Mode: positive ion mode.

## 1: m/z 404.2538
(120.081 982) (132.081 2139) [C9H10N+] (134.097 3308) [C9H12N+] (188.144 432) [C13H18N+] (189.102 475) [C11H13N2O+] (201.123 391) (217.170 6011) [C14H21N2+] (218.174 411)
(245.165 10000) [C15H21N2O+] (246.169 853) (257.186 947) [C13H25N2O3+] (273.160 1782) [C16H21N2O2+]
Result: Likely formula C22H33N3O4 ([M+H]+, ion C22H34N3O4+). Class: Carboxylic acids and derivatives. (p = 0.88). Retention 4.5 min.

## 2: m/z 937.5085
(167.082 2097) [C8H11N2O2+] (185.092 4314) [C8H13N2O3+] (203.103 2625) [C8H15N2O4+] (227.103 1442) [C10H15N2O4+] (254.114 2112) [C11H16N3O4+] (278.135 7852) [C10H20N3O6+] (304.150 1423) [C12H22N3O6+] (318.166 4175) [C13H24N3O6+]
(357.239 2773) (398.266 2350) (405.199 1549) (408.250 3633) (426.260 5244) (476.236 4016) (494.246 10000) (556.335 1603)
(563.268 1376) (624.361 1638) (642.371 3481) (743.420 1569) (761.430 2703) (919.498 3708) [C40H71N8O16+ (H2O lost)]
Result: Likely formula C40H72N8O17 ([M+H]+, ion C40H73N8O17+). (p = 0.88). Retention 4.6 min.

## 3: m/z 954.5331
(185.092 2493) [C8H13N2O3+] (203.103 1102) [C8H15N2O4+] (278.135 4971) [C10H20N3O6+] (286.140 1140) [C12H20N3O5+] (318.166 3462) [C13H24N3O6+] (339.228 1294) (357.239 1941) [C18H33N2O5+] (398.266 1555)
(405.198 1141) (408.250 2849) (426.260 4834) (444.271 1486) (476.235 2756) (494.246 10000) (495.249 1283) (581.277 1270)
(642.371 4265) (743.420 2487) (761.430 4849) (901.484 1702) (919.500 6094) [C40H71N8O16+ (H2O + NH3 lost)] (920.499 1517)
Result: Best ion formula, uncertain: C40H76N9O17+. Another ion of the same compound would help confirm this. (p = 0.72). Retention 4.7 min.

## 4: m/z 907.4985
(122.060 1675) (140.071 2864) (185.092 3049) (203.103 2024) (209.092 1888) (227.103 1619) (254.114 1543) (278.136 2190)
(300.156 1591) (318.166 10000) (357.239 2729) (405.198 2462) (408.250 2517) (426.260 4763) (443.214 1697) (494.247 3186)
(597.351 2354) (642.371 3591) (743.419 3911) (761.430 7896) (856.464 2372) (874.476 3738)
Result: Small ions: 140.071 C7H10NO2+, 122.060 C7H8NO+. No confident formula. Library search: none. Retention 4.7 min.

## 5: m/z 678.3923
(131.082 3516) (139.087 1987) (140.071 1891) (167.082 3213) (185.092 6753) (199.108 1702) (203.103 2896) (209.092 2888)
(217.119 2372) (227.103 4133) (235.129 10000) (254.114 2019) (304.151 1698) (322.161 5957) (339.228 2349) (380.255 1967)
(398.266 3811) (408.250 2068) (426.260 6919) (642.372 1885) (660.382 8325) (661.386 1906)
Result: Neutral losses: H2O to 660.382, 2 H2O to 642.372. Formula candidates: C33H57N3NaO10+ 0.67; C30H56N5O12+ 0.33. The first would be C33H57N3O10 as [M+Na]+. If C33H57N3NaO10+: main product ions: 660.382 C33H55N3NaO9+, 380.255 C20H34N3O4+, 339.228 C18H31N2O4+, 322.161 C12H24N3O7+, 304.151 C12H22N3O6+, 254.114 C11H16N3O4+, 235.129 C9H19N2O5+, 227.103 C10H15N2O4+, 217.119 C9H17N2O4+, 209.092 C10H13N2O3+, 203.103 C8H15N2O4+, 199.108 C9H15N2O3+, 185.092 C8H13N2O3+, 167.082 C8H11N2O2+, 140.071 C7H10NO2+, 139.087 C7H11N2O+, 131.082 C5H11N2O2+. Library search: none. Retention 4.7 min.

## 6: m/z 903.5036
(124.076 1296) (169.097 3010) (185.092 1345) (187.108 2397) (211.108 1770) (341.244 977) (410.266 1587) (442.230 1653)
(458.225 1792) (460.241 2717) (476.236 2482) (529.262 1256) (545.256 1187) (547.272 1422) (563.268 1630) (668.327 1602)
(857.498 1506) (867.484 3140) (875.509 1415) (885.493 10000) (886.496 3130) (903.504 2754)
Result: Neutral losses: H2O to 885.493, CO to 875.509, 2 H2O to 867.484, CH2O2 to 857.498. Small ions: 169.097 C8H13N2O2+, 124.076 C7H10NO+. No confident formula. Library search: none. Retention 4.7 min.

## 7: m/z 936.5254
(167.082 929) (185.092 1990) (203.103 1151) (227.103 791) (318.166 828) (357.239 977) (398.265 887) (408.250 1139) [C23H36O6+•]
(426.260 2441) [C23H38O7+•] (431.214 803) (458.225 2500) [C33H30O2+•] (476.236 5010) [C33H32O3+•] (545.257 1855) [C36H35NO4+•] (563.268 2515) [C36H37NO5+•] (642.371 911) (873.493 1350) [C55H69O9+ (CH5NO2 lost)]
(883.478 2556) [C56H67O9+ (2 H2O + NH3 lost)] (891.504 2206) [C55H71O10+ (CH3NO lost)] (901.488 10000) [C56H69O10+ (H2O + NH3 lost)] (902.491 2612) (919.499 4348) [C56H71O11+ (NH3 lost)] (920.502 1228)
Result: Best ion formula, uncertain: C56H74NO11+. (p = 0.53). Retention 4.7 min.

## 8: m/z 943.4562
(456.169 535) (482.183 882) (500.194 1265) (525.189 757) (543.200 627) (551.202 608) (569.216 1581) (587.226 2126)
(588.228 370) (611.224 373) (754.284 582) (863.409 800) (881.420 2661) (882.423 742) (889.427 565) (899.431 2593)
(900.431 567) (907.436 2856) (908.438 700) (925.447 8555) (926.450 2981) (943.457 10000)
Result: Neutral losses: H2O to 925.447, 2 H2O to 907.436. No confident formula. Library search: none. Retention 4.8 min.

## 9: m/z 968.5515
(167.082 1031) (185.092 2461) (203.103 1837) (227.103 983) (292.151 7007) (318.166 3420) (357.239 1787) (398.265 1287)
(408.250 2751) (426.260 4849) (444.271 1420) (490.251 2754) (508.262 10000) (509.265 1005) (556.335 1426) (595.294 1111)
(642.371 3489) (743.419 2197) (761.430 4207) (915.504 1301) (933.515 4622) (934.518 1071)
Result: Neutral losses: H2O + NH3 to 933.515. Small ions: 167.082 C8H11N2O2+. No confident formula. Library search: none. Retention 4.8 min.

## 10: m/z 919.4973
(122.060 1665) [C7H8NO+] (140.071 1573) [C7H10NO2+] (167.082 1893) [C8H11N2O2+] (185.092 5298) [C8H13N2O3+] (197.093 1750) [C9H13N2O3+] (203.103 1986) [C8H15N2O4+] (260.125 1622) (263.124 4705)
(398.266 2000) (426.260 3499) (431.214 1923) (458.225 4224) (459.208 4583) (476.236 7744) (545.257 3364) (563.267 3630)
(873.494 1764) [C39H69N8O14+ (CH2O2 lost)] (883.478 3147) [C40H67N8O14+ (2 H2O lost)] (891.507 1798) [C39H71N8O15+ (CO lost)] (901.488 10000) [C40H69N8O15+ (H2O lost)] (902.492 2374) (919.494 2605) [C40H71N8O16+ (precursor)]
Result: Best ion formula, uncertain: C40H71N8O16+. Another ion of the same compound would help confirm this. (p = 0.67). Retention 4.8 min.

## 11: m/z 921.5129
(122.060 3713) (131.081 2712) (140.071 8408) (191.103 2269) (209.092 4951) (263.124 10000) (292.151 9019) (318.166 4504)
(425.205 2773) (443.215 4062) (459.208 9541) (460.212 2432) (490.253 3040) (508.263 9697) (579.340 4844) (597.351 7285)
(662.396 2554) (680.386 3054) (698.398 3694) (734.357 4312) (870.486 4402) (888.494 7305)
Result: Small ions: 140.071 C7H10NO2+, 131.081 C5H11N2O2+, 122.060 C7H8NO+. No confident formula. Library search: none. Retention 4.9 min.

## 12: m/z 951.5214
(139.087 1597) [C7H11N2O+] (167.082 1667) [C8H11N2O2+] (185.092 5059) [C8H13N2O3+] (191.103 2191) [C7H15N2O4+] (203.103 2502) [C8H15N2O4+] (227.103 1974) [C10H15N2O4+] (254.113 1552) [C11H16N3O4+] (292.151 10000) [C11H22N3O6+]
(304.150 1667) [C12H22N3O6+] (318.166 4080) (357.238 3047) [C18H33N2O5+] (398.265 1693) [C20H36N3O5+] (405.197 1879) (408.250 3428) (426.259 4661) [C21H36N3O6+] (490.252 3625)
(508.262 9033) (556.334 2000) (642.371 2852) (743.418 1516) (761.428 2170) (933.512 2046) [C41H73N8O16+ (H2O lost)]
Result: Best ion formula, uncertain: C41H75N8O17+. (p = 0.53). Retention 4.9 min.

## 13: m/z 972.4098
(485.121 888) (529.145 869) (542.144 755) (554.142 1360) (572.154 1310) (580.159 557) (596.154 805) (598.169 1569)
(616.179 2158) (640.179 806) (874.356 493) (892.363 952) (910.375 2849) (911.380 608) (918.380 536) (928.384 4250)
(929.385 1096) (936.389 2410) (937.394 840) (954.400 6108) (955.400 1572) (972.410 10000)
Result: Neutral losses: H2O to 954.400, 2 H2O to 936.389. No confident formula. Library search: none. Retention 5.0 min.

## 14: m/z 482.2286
(115.075 229) (120.081 10000) (121.084 365) (131.070 265) (144.081 370) (146.097 2646) [C10H12N+] (190.086 1780) [C11H12NO2+] (222.128 496) [C16H16N+]
(291.170 512) [C16H23N2O3+] (293.165 3184) [C19H21N2O+] (294.169 324) (321.160 310) (337.155 3835) [C20H21N2O3+] (338.158 467)
Result: Likely formula C26H31N3O6 ([M+H]+, ion C26H32N3O6+). (p = 0.87). Retention 5.0 min.

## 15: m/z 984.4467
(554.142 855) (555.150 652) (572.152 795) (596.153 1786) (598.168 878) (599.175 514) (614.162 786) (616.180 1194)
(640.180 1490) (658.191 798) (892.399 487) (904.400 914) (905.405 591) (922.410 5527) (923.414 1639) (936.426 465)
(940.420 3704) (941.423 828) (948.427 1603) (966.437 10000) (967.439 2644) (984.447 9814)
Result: Neutral losses: H2O to 966.437, 2 H2O to 948.427. No confident formula. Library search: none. Retention 5.0 min.

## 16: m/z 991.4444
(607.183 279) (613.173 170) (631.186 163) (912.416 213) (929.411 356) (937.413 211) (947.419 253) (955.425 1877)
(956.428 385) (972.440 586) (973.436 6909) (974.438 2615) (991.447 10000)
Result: Neutral losses: H2O to 973.436, 2 H2O to 955.425. No confident formula. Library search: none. Retention 5.4 min.

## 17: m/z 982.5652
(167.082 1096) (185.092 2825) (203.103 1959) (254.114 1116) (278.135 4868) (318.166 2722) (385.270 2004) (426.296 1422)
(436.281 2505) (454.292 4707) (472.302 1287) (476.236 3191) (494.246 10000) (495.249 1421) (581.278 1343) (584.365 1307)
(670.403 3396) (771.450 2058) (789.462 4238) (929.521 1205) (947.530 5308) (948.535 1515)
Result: Neutral losses: H2O + NH3 to 947.530. Small ions: 167.082 C8H11N2O2+. No confident formula. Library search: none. Retention 5.4 min.

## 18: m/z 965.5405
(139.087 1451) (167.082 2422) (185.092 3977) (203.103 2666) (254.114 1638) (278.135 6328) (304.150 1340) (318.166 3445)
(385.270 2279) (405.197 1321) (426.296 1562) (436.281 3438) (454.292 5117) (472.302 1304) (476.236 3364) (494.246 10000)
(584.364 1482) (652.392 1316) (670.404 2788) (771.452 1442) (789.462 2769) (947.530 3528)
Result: Neutral losses: H2O to 947.530. Small ions: 167.082 C8H11N2O2+, 139.087 C7H11N2O+. No confident formula. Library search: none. Retention 5.5 min.

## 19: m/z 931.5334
(124.076 1394) [C7H10NO+] (141.102 1125) [C7H13N2O+] (169.097 3345) [C8H13N2O2+] (187.108 2482) [C8H15N2O3+] (211.108 2172) [C10H15N2O3+] (239.103 888) [C11H15N2O4+] (369.275 1089) (410.303 1130)
(438.296 2297) (458.225 2198) (460.242 969) (476.236 3640) (545.258 1136) (563.267 1628) (668.326 1487) (885.533 1365) [C41H73N8O13+ (CH2O2 lost)]
(895.514 2576) [C42H71N8O13+ (2 H2O lost)] (896.521 794) (903.542 1334) [C41H75N8O14+ (CO lost)] (913.525 10000) [C42H73N8O14+ (H2O lost)] (914.528 2754) (931.537 2717) [C42H75N8O15+ (precursor)]
Result: Best ion formula, uncertain: C42H75N8O15+. Another ion of the same compound would help confirm this. (p = 0.65). Retention 5.5 min.

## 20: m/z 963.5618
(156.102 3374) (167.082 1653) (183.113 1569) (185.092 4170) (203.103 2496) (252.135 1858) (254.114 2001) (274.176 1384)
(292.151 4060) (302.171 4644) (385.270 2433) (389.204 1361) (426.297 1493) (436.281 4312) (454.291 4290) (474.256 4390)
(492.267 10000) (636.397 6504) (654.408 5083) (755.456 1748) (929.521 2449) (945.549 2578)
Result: Neutral losses: H2O to 945.549. Small ions: 167.082 C8H11N2O2+, 156.102 C8H14NO2+. No confident formula. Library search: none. Retention 5.5 min.

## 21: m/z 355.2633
(105.070 300) [C8H9+] (109.065 318) [C7H9O+] (109.101 583) [C8H13+] (121.101 480) [C9H13+] (123.080 574) [C8H11O+] (139.075 300) [C8H11O2+] (145.101 638) [C11H13+] (147.117 657) [C11H15+]
(159.117 1932) [C12H15+] (161.133 805) [C12H17+] (173.133 550) [C13H17+] (185.132 707) [C14H17+] (193.122 343) [C12H17O2+] (199.148 707) [C15H19+] (207.138 300) [C13H19O2+] (213.164 602) [C16H21+]
(267.121 360) (308.900 1353) (319.243 428) [C24H31+ (2 H2O lost)] (331.917 329) (337.253 1416) [C24H33O+ (H2O lost)] (355.264 10000) [C24H35O2+ (precursor)]
Result: Likely formula C24H38O4 ([M+H-2H2O]+, ion C24H35O2+). Class: Steroids and steroid derivatives. (p = 0.76). Retention 5.5 min.

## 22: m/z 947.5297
(122.060 1912) [C7H8NO+] (139.087 1864) [C7H11N2O+] (167.082 2625) [C8H11N2O2+] (185.092 5073) [C8H13N2O3+] (203.103 2172) [C8H15N2O4+] (260.124 1809) [C10H18N3O5+] (318.166 1519) [C13H24N3O6+] (385.270 1754)
(426.296 1553) (431.214 1580) (436.281 1678) (454.292 3450) (458.225 4717) (476.236 7383) (545.257 3467) (563.268 4316)
(901.524 1895) [C42H69N12O10+ (CH2O2 lost)] (911.509 3342) [C43H67N12O10+ (2 H2O lost)] (919.535 2161) [C42H71N12O11+ (CO lost)] (929.520 10000) [C43H69N12O11+ (H2O lost)] (930.523 3083) (947.530 3394) [C43H71N12O12+ (precursor)]
Result: Best ion formula, uncertain: C43H71N12O12+. Another ion of the same compound would help confirm this. (p = 0.52). Retention 5.5 min.

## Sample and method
Source: Variovorax sp. OV700
Instrument: Q Exactive
Preparation in this study: Culture supernatant dried, extracted with methanol:water 1:1; reverse phase C18 LC-MS/MS on Q Exactive, positive electrospray ionization.
This injection: strain: Variovorax sp. OV700; method: C18 reverse phase, positive mode, Q Exactive; extract: methanol-water (1:1); material: culture supernatant; medium: R2A
Title: Populus trees 153 microbial isolates
